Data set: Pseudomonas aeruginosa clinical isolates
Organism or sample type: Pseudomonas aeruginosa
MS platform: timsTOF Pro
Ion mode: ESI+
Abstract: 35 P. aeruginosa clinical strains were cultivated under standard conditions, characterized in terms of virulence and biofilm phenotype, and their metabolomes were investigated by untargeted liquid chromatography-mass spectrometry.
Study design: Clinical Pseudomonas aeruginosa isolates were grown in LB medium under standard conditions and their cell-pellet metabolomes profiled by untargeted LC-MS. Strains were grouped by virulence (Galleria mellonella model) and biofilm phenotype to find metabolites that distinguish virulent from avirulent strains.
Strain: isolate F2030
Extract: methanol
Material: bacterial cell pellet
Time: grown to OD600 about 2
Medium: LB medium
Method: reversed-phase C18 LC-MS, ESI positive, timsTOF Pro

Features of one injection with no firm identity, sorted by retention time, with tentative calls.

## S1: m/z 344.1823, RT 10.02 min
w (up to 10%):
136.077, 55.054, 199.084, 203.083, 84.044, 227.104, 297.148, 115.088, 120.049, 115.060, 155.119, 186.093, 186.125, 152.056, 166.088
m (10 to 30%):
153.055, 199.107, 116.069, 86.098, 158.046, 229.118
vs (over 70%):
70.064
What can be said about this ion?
Best ion formula, uncertain: C15H26N3O6+.
Assigned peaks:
  m/z 55.054 C4H7+
  m/z 70.064 C4H8N+
  m/z 84.044 C4H6NO+
  m/z 152.056 C4H10NO5+
  m/z 153.055 C8H9O3+
  m/z 155.119 C8H15N2O+
  m/z 199.107 C9H15N2O3+
  m/z 229.118 C10H17N2O4+

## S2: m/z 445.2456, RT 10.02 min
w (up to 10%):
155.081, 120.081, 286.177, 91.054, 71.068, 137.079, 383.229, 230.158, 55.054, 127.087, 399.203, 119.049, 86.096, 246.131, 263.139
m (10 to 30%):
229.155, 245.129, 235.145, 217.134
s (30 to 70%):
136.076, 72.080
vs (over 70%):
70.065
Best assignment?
Fragments with one fitting formula: 155.081 C7H11N2O2+, 136.076 C8H10NO+, 120.081 C8H10N+, 91.054 C7H7+, 70.065 C4H8N+.

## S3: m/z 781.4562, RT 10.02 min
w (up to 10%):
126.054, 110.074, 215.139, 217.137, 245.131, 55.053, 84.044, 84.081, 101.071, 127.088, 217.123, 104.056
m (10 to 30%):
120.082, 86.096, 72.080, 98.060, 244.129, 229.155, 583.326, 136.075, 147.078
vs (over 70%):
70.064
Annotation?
Fragments with one fitting formula: 101.071 C4H9N2O+, 98.060 C5H8NO+, 86.096 C5H12N+, 84.081 C5H10N+, 84.044 C4H6NO+.

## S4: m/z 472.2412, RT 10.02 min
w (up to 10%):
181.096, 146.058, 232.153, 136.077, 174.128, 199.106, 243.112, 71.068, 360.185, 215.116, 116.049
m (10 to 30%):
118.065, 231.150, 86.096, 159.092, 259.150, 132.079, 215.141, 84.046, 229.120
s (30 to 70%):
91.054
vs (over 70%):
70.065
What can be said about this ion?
Best ion formula, uncertain: C20H34N5O8+. The call may need more than this one scan.
Assigned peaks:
  m/z 70.065 C4H8N+
  m/z 86.096 C5H12N+
  m/z 91.054 C7H7+
  m/z 116.049 C8H6N+
  m/z 118.065 C8H8N+
  m/z 159.092 C10H11N2+
  m/z 174.128 C12H16N+
  m/z 231.150 C14H19N2O+

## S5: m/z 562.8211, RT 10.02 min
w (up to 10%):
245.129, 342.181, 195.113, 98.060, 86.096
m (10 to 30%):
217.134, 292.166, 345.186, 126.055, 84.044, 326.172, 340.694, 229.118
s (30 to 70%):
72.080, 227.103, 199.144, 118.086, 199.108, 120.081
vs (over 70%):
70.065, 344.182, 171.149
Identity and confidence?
Fragments with one fitting formula: 171.149 C9H19N2O+, 126.055 C6H8NO2+, 120.081 C8H10N+, 118.086 C5H12NO2+, 98.060 C5H8NO+, 86.096 C5H12N+, 84.044 C4H6NO+, 72.080 C4H10N+, 70.065 C4H8N+.

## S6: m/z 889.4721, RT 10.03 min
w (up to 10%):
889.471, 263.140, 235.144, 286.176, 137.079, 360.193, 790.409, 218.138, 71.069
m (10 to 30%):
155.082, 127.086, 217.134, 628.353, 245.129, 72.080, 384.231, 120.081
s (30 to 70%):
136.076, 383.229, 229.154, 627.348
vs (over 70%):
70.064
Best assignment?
Fragments with one fitting formula: 155.082 C7H11N2O2+, 136.076 C8H10NO+, 127.086 C6H11N2O+, 120.081 C8H10N+.

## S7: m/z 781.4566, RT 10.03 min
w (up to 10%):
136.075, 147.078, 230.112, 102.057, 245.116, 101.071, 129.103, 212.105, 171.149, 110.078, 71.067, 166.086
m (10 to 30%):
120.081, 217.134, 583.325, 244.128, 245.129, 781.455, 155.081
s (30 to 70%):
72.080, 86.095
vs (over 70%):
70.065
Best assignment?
Fragments with one fitting formula: 171.149 C9H19N2O+, 155.081 C7H11N2O2+, 120.081 C8H10N+, 101.071 C4H9N2O+, 72.080 C4H10N+, 70.065 C4H8N+.

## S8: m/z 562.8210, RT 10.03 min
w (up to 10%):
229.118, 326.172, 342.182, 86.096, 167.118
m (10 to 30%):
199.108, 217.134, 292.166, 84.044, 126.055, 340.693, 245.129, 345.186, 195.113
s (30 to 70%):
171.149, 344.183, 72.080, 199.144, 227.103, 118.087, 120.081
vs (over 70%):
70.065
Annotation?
Fragments with one fitting formula: 171.149 C9H19N2O+, 167.118 C9H15N2O+, 126.055 C6H8NO2+, 120.081 C8H10N+, 118.087 C5H12NO2+, 86.096 C5H12N+, 84.044 C4H6NO+, 72.080 C4H10N+, 70.065 C4H8N+.
